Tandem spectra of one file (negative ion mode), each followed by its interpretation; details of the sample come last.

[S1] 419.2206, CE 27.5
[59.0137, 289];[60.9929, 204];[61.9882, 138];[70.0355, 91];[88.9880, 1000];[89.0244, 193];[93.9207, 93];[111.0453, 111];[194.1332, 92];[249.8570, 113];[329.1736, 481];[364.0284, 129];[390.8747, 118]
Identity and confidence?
Small ions: 111.0453 C6H7O2-, 89.0244 C3H5O3-, 59.0137 C2H3O2-. Commonly read as 89.0244 (lactate), though other structures fit.

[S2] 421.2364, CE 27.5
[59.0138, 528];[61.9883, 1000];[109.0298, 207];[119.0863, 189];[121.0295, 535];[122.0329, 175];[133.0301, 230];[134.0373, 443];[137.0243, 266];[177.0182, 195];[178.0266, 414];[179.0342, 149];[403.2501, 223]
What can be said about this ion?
Small ions: 137.0243 C7H5O3-, 121.0295 C7H5O2-, 109.0298 C6H5O2-, 59.0138 C2H3O2-. Commonly read as 137.0243 (hydroxybenzoate), though other structures fit.

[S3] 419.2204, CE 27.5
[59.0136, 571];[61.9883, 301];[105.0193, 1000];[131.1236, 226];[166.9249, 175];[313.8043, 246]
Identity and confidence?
Small ions: 105.0193 C3H5O4-, 59.0136 C2H3O2-.

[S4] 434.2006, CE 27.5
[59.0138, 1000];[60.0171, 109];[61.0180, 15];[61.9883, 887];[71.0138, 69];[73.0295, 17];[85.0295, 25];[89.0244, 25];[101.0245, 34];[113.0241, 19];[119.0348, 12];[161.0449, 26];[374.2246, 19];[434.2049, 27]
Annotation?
Candidate ion formulas, none certain: C23H32NO5S- (77% of fragment height). Under C23H32NO5S-: fragment formulas: 71.0138 C3H3O2-, 59.0138 C2H3O2-.

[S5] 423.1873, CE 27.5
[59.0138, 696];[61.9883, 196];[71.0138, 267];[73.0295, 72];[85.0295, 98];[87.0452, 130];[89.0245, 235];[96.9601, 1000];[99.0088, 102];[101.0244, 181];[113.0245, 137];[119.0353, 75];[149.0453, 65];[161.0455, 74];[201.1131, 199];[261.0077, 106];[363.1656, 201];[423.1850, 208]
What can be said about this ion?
Tentative composition C18H31O11-. Confidence 0.63.
Peak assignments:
  59.0138 C2H3O2-
  71.0138 C3H3O2-
  73.0295 C3H5O2-
  85.0295 C4H5O2-
  87.0452 C4H7O2-
  89.0245 C3H5O3-
  99.0088 C4H3O3-
  101.0244 C4H5O3-
  113.0245 C5H5O3-
  119.0353 C4H7O4-
  149.0453 C5H9O5-
  161.0455 C6H9O5-
  201.1131 C10H17O4-
  423.1850 C18H31O11- precursor

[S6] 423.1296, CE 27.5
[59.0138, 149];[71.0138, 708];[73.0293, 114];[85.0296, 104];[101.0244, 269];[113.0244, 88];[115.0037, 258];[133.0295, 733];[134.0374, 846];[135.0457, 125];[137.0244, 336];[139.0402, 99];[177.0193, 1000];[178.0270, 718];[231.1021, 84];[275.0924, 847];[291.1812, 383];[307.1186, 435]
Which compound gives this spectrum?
Likely formula C20H24O10 ([M-H]-, ion C20H23O10-). Confidence 0.84.
Peak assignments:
  59.0138 C2H3O2-
  71.0138 C3H3O2-
  73.0293 C3H5O2-
  85.0296 C4H5O2-
  101.0244 C4H5O3-
  113.0244 C5H5O3-
  115.0037 C4H3O4-
  133.0295 C8H5O2-
  134.0374 C8H6O2-•
  135.0457 C8H7O2-
  137.0244 C7H5O3-
  139.0402 C7H7O3-
  177.0193 C9H5O4-
  178.0270 C9H6O4-•
  275.0924 C15H15O5- loss of C5H8O5

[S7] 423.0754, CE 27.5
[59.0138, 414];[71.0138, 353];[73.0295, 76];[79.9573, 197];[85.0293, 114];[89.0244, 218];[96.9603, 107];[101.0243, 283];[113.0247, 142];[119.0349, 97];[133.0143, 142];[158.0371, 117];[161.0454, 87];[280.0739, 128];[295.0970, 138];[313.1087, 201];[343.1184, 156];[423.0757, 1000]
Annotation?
Precursor loses SO3 to 343.1184. Small ions: 113.0247 C5H5O3-, 101.0243 C4H5O3-, 89.0244 C3H5O3-, 85.0293 C4H5O2-, 73.0295 C3H5O2-, 71.0138 C3H3O2-, 59.0138 C2H3O2-. Commonly read as 113.0247 (hexuronic acid or hexose fragment), 89.0244 (lactate), though other structures fit. Candidate ion formulas, none certain: C11H23N2O11S2- (92% of fragment height).

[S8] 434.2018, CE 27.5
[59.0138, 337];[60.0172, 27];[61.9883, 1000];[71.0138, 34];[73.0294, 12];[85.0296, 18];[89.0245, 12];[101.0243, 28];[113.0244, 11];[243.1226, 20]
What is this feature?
Small ions: 59.0138 C2H3O2-. Candidate ion formulas, none certain: C19H32NO10- (89% of fragment height).

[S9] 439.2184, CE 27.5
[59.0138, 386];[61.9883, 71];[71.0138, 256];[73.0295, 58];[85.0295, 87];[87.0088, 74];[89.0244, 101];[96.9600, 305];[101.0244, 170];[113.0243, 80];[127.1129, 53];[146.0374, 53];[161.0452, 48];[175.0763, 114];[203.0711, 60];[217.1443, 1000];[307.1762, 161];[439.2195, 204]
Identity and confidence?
Likely formula C19H36O11 ([M-H]-, ion C19H35O11-). Confidence 0.78.
Peak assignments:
  59.0138 C2H3O2-
  71.0138 C3H3O2-
  73.0295 C3H5O2-
  85.0295 C4H5O2-
  87.0088 C3H3O3-
  89.0244 C3H5O3-
  101.0244 C4H5O3-
  113.0243 C5H5O3-
  127.1129 C8H15O-
  161.0452 C6H9O5-
  175.0763 C11H11O2-
  203.0711 C12H11O3-
  217.1443 C11H21O4-
  307.1762 C14H27O7- loss of C5H8O4
  439.2195 C19H35O11- precursor

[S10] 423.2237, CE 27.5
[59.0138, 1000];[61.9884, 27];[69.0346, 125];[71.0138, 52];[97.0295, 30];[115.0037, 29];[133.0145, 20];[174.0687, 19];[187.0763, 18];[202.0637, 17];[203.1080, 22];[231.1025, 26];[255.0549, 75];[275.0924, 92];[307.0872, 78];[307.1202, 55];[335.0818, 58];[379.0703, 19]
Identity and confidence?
Candidate ion formulas, none certain: C19H35O10- (61% of fragment height). Under C19H35O10-: fragments: 307.1202 C16H19O6-, 71.0138 C3H3O2-, 69.0346 C4H5O-, 59.0138 C2H3O2-.

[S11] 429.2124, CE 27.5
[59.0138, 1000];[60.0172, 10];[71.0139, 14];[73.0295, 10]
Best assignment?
Tentative composition C21H33O9-. Confidence 0.84.
Peak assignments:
  59.0138 C2H3O2-

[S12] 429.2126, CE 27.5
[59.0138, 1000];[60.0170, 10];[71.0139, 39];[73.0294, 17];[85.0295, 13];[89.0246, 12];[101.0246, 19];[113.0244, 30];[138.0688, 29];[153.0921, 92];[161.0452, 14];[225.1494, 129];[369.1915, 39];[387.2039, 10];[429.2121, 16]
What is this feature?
Likely formula C21H34O9 ([M-H]-, ion C21H33O9-). Confidence 0.71.
Peak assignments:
  59.0138 C2H3O2-
  153.0921 C9H13O2-
  225.1494 C13H21O3-
  429.2121 C21H33O9- precursor

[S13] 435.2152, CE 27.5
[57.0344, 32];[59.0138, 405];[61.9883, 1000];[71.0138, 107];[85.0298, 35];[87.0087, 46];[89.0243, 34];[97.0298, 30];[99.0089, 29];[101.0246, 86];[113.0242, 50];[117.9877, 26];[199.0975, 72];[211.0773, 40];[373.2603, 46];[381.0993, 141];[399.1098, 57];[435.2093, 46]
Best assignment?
Small ions: 101.0246 C4H5O3-, 71.0138 C3H3O2-, 59.0138 C2H3O2-.

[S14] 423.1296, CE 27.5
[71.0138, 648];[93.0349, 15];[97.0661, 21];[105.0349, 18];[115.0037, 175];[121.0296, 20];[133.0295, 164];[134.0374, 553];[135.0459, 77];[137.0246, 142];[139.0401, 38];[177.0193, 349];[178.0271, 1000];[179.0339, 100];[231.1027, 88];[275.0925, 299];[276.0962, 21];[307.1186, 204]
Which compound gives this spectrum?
Likely formula C20H24O10 ([M-H]-, ion C20H23O10-). Confidence 0.86.
Peak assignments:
  71.0138 C3H3O2-
  115.0037 C4H3O4-
  133.0295 C8H5O2-
  134.0374 C8H6O2-•
  135.0459 C8H7O2-
  137.0246 C7H5O3-
  177.0193 C9H5O4-
  178.0271 C9H6O4-•
  231.1027 C14H15O3- loss of C6H8O7
  275.0925 C15H15O5- loss of C5H8O5
  307.1186 C16H19O6- loss of C4H4O4

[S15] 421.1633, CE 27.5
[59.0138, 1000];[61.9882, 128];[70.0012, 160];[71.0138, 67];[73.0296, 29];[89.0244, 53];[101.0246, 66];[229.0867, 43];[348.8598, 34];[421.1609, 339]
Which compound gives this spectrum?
Small ions: 101.0246 C4H5O3-, 89.0244 C3H5O3-, 71.0138 C3H3O2-, 59.0138 C2H3O2-.

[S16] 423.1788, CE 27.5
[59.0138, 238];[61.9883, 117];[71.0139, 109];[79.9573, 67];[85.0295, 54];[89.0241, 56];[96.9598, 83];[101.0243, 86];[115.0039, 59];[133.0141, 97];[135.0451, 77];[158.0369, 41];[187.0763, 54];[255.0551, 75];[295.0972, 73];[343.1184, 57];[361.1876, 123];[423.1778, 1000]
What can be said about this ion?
Small ions: 115.0039 C4H3O4-, 101.0243 C4H5O3-, 85.0295 C4H5O2-, 71.0139 C3H3O2-, 59.0138 C2H3O2-.

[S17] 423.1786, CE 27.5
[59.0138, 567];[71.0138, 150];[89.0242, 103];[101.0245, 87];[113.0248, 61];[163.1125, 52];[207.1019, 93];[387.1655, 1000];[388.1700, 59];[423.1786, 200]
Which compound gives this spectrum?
Small ions: 113.0248 C5H5O3-, 101.0245 C4H5O3-, 89.0242 C3H5O3-, 71.0138 C3H3O2-, 59.0138 C2H3O2-.

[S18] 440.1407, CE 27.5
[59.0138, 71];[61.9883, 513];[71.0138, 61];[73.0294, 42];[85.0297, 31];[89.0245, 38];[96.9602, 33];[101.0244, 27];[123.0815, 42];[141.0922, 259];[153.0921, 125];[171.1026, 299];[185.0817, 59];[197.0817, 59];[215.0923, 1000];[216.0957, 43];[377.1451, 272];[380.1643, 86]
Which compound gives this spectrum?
Small ions: 141.0922 C8H13O2-, 71.0138 C3H3O2-, 59.0138 C2H3O2-.

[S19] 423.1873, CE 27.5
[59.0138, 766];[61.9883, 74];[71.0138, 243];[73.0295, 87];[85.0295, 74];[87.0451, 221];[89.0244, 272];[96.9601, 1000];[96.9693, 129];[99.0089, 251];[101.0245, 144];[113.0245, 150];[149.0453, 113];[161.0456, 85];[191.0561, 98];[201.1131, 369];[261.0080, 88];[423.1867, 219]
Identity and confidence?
Tentative composition C18H31O11-. Confidence 0.63.
Peak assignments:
  59.0138 C2H3O2-
  71.0138 C3H3O2-
  73.0295 C3H5O2-
  85.0295 C4H5O2-
  87.0451 C4H7O2-
  89.0244 C3H5O3-
  99.0089 C4H3O3-
  101.0245 C4H5O3-
  113.0245 C5H5O3-
  149.0453 C5H9O5-
  161.0456 C6H9O5-
  191.0561 C7H11O6-
  201.1131 C10H17O4-
  423.1867 C18H31O11- precursor

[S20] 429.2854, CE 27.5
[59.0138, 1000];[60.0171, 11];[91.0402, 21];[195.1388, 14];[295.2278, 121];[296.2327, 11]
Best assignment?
Likely formula C23H42O7 ([M-H]-, ion C23H41O7-). Confidence 0.73.
Peak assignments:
  59.0138 C2H3O2-
  295.2278 C18H31O3- loss of C5H10O4

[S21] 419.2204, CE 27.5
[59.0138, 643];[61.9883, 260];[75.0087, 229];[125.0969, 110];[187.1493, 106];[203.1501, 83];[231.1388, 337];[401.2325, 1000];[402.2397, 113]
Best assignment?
Small ions: 75.0087 C2H3O3-, 59.0138 C2H3O2-.

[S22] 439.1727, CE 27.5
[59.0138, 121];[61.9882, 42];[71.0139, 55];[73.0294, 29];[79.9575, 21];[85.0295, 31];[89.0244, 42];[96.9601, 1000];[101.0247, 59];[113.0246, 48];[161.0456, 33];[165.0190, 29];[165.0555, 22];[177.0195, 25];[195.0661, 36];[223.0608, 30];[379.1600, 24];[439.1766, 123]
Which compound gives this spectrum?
Small ions: 101.0247 C4H5O3-, 71.0139 C3H3O2-, 59.0138 C2H3O2-. Candidate ion formulas, none certain: C21H31N2O4S2- (75% of fragment height).

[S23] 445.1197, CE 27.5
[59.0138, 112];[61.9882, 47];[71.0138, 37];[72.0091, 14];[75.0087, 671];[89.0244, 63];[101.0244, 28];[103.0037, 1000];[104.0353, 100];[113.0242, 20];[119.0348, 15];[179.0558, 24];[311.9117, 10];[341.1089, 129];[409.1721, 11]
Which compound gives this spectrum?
Candidate ion formulas, none certain: C28H17N2O4- (89% of fragment height). If right, neutral C28H18N2O4, [M-H]-. Under C28H17N2O4-: assigned ions: 341.1089 C25H13N2-, 103.0037 C3H3O4-, 75.0087 C2H3O3-, 59.0138 C2H3O2-.

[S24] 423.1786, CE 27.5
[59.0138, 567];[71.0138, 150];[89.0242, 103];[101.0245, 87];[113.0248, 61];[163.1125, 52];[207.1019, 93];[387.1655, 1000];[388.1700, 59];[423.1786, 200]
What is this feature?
Small ions: 113.0248 C5H5O3-, 101.0245 C4H5O3-, 89.0242 C3H5O3-, 71.0138 C3H3O2-, 59.0138 C2H3O2-.

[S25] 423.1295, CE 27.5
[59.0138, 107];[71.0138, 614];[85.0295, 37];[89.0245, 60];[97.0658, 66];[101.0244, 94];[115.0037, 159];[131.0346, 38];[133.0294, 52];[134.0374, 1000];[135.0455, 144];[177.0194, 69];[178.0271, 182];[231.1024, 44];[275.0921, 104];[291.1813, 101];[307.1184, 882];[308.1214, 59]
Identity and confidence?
Likely formula C20H24O10 ([M-H]-, ion C20H23O10-). Confidence 0.85.
Peak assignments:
  59.0138 C2H3O2-
  71.0138 C3H3O2-
  89.0245 C3H5O3-
  97.0658 C6H9O-
  101.0244 C4H5O3-
  115.0037 C4H3O4-
  133.0294 C8H5O2-
  134.0374 C8H6O2-•
  135.0455 C8H7O2-
  177.0194 C9H5O4-
  178.0271 C9H6O4-•

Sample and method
Study organism: Boehmeria nivea
Acquired on: Q Exactive
Data set: Reference metabolome of Boehmeria nivea, several tissues, redundant spectra removed
